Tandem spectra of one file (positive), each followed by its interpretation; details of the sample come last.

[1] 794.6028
184.0297   1000
528.3468   12
651.5945   39
652.5833   234
653.5637   538 C40H78O4P+
734.5251   118 C43H75O7P+•
735.5053   36
Result: Likely the lipid PC O-38:5 (C46H84NO7P, [M+H]+). This scan alone may not settle the call. Elutes at 20.7 min.

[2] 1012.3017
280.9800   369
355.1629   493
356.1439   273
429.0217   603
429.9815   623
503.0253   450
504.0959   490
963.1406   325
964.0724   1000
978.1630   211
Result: Likely siloxane background ion. This scan alone may not settle the call. Elutes at 21.5 min.

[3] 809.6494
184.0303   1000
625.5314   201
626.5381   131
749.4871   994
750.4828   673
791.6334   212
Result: Best ion formula, uncertain: C47H90N2O6P+. This scan alone may not settle the call. Some main peaks are unassigned, so the spectrum may be mixed. Elutes at 21.2 min.

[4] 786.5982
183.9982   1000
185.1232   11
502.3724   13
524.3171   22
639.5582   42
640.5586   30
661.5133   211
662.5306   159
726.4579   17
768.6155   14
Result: Best ion formula, uncertain: C44H85NO8P+. Some main peaks are unassigned, so the spectrum may be mixed. Elutes at 21.7 min.

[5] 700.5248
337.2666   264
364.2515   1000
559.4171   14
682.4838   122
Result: Best ion formula, uncertain: C39H75NO7P+. Class: Glycerophospholipids. Elutes at 20.5 min.

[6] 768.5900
184.0281   1000 C8H9O3P+•
184.8996   19
480.3243   29
502.3623   12
528.3438   103 C28H51NO6P+
578.5132   11
627.5376   182
708.5137   31
709.4951   13
Result: Tentatively the lipid PC O-36:4 (C44H82NO7P, [M+H]+). This scan alone may not settle the call. Elutes at 20.4 min.

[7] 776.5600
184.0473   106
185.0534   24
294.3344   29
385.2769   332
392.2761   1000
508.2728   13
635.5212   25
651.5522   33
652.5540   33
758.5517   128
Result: Best ion formula, uncertain: C45H79NO7P+. This scan alone may not settle the call. Elutes at 21.4 min.

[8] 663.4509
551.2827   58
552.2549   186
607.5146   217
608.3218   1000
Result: Composition C42H64O4P+; not identified further. This scan alone may not settle the call. Some main peaks are unassigned, so the spectrum may be mixed. Elutes at 21.1 min.

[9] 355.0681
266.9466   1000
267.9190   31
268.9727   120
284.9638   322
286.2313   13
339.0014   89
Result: Likely siloxane background ion. This scan alone may not settle the call. Elutes at 20.3 min.

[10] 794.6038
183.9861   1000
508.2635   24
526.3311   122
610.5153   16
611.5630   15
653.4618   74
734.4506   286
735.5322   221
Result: Best ion formula, uncertain: C46H85NO7P+. This scan alone may not settle the call. Elutes at 21.6 min.

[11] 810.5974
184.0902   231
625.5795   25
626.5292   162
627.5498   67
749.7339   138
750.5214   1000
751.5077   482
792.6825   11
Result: Composition C46H85NO8P+; not identified further. Elutes at 20.9 min.

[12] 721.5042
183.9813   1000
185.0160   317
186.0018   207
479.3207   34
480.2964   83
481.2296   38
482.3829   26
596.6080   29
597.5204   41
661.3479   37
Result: Best ion formula, uncertain: C38H73O12+. This scan alone may not settle the call. Some main peaks are unassigned, so the spectrum may be mixed. Elutes at 21.2 min.

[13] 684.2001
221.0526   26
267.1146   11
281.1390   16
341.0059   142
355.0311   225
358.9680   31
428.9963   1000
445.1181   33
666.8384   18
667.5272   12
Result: Likely siloxane background ion. This scan alone may not settle the call. Elutes at 22.0 min.

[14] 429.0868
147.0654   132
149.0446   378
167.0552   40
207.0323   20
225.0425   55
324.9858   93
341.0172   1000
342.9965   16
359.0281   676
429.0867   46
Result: Likely siloxane background ion. Elutes at 21.6 min.

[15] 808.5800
146.9817   565 C2H5NaO4P+
184.0733   29
465.2375   33
469.2695   10
524.3113   12
603.5345   309 C39H71O4+
625.5163   1000
749.5083   701 C41H75NaO8P+
808.5822   480 C44H84NNaO8P+ (precursor)
Result: Best ion formula, uncertain: C44H84NNaO8P+. Class: Glycerophospholipids. Elutes at 20.8 min.

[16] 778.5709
294.2513   25
361.2296   63
387.2345   409
390.2362   13
392.2380   1000 C29H30N+
418.2393   301
510.2026   18
637.4505   77
734.4462   10
760.5048   148
Result: Best ion formula, uncertain: C45H81NO7P+. This scan alone may not settle the call. Elutes at 21.9 min.

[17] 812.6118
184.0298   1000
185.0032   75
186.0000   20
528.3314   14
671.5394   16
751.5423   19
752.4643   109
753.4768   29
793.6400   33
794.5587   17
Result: Ion C46H87NO8P+, likely [M+H]+ of C46H86NO8P; structure open. Class: Glycerophospholipids. This scan alone may not settle the call. Elutes at 21.1 min.

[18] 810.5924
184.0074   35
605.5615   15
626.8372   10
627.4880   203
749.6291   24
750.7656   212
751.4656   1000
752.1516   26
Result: Best ion formula, uncertain: C44H86NNaO8P+. This scan alone may not settle the call. Some main peaks are unassigned, so the spectrum may be mixed. Elutes at 22.0 min.

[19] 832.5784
146.9816   390 C2H5NaO4P+
203.1791   12
341.3044   69 C21H41O3+
469.2681   17
489.2370   42 C25H39NaO6P+
526.3297   11
627.5339   152
649.5161   1000
773.5084   184 C43H75NaO8P+
832.5820   50 C46H84NNaO8P+ (precursor)
Result: Tentatively the lipid PC 38:4 (C46H84NO8P, [M+Na]+). Elutes at 20.6 min.

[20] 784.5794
184.0527   1000
184.8132   21
601.5219   78
602.5231   56
661.5524   12
725.5412   566 C40H79NaO7P+
726.5167   344
727.4937   13
767.6509   197
Result: Best ion formula, uncertain: C42H84NNaO8P+. Class: Glycerophospholipids. Elutes at 21.9 min.

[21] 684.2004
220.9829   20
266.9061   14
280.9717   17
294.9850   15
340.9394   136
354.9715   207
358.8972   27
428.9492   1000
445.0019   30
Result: Likely siloxane background ion. This scan alone may not settle the call. Elutes at 21.5 min.

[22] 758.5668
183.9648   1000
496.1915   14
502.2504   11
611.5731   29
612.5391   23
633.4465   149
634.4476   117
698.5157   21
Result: Best ion formula, uncertain: C42H81NO8P+. This scan alone may not settle the call. Elutes at 20.0 min.

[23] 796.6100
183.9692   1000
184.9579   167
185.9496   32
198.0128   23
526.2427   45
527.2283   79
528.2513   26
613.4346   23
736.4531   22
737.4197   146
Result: Best ion formula, uncertain: C46H85NO7P+. What was isolated is the M+2 isotope of that ion. Elutes at 21.5 min.

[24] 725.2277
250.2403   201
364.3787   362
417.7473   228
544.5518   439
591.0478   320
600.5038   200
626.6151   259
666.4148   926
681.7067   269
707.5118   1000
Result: Best ion formula, uncertain: C33H41O18+. This scan alone may not settle the call. Some main peaks are unassigned, so the spectrum may be mixed. Elutes at 21.6 min.

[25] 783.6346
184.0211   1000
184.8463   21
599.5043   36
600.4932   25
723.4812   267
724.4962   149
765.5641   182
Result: Best ion formula, uncertain: C45H88N2O6P+. This scan alone may not settle the call. Some main peaks are unassigned, so the spectrum may be mixed. Elutes at 20.7 min.

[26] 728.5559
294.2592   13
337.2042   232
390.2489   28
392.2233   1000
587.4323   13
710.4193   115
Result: Best ion formula, uncertain: C41H79NO7P+. This scan alone may not settle the call. Elutes at 22.0 min.

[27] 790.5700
146.9817   122 C2H5NaO4P+
585.5242   147 C39H69O3+
607.5056   334
731.4987   1000 C41H73NaO7P+
732.5016   22
790.5714   203 C44H82NNaO7P+ (precursor)
Result: Ion C44H82NNaO7P+, likely [M+Na]+ of C44H82NO7P; structure open. Class: Glycerophospholipids. Elutes at 19.9 min.

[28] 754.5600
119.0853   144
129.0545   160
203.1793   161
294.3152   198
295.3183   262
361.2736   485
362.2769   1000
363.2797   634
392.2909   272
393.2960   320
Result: By mass alone: 129.0545 C6H9O3+, 119.0853 C9H11+. No formula scored well. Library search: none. Elutes at 21.8 min.

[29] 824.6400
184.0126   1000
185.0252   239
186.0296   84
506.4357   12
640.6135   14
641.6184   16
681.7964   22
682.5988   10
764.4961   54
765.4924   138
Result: Tentatively the lipid PC O-40:5 (C48H88NO7P, [M+H]+). What was isolated is the M+2 isotope of that ion. Elutes at 21.8 min.

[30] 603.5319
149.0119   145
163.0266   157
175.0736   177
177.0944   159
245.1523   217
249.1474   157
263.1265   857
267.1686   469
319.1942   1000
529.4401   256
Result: Best ion formula, uncertain: C39H71O4+. Elutes at 21.2 min.

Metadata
Species: Homo sapiens
Mass spectrometer: LTQ Velos ETD
Method: LC-MS/MS lipidomics positive mode
Material: blood plasma
Clinical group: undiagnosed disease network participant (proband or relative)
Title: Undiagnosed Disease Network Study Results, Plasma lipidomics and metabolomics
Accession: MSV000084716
